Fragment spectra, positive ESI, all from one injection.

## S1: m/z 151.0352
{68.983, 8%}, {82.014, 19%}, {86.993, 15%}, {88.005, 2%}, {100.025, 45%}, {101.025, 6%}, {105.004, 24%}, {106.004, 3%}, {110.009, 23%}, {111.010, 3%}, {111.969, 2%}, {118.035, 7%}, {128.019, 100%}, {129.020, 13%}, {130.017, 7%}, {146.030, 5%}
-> Reads as magnesium adduct ion (MgC5H7N2O2+). (p = 0.79). Eluted at 251 s.

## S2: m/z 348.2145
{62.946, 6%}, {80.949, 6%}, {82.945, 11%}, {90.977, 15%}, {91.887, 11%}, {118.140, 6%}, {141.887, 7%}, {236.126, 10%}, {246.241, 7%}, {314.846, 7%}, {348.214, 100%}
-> Tentative composition C18H31NNaO4+. Eluted at 253 s.

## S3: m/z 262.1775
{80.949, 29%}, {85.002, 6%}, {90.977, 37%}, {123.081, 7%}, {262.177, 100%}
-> The ion is C14H25NNaO2+. This ion alone may not settle the call. Eluted at 255 s.

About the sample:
Acquired on: Q Exactive
Study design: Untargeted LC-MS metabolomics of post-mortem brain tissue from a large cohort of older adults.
Run type: blank
Title: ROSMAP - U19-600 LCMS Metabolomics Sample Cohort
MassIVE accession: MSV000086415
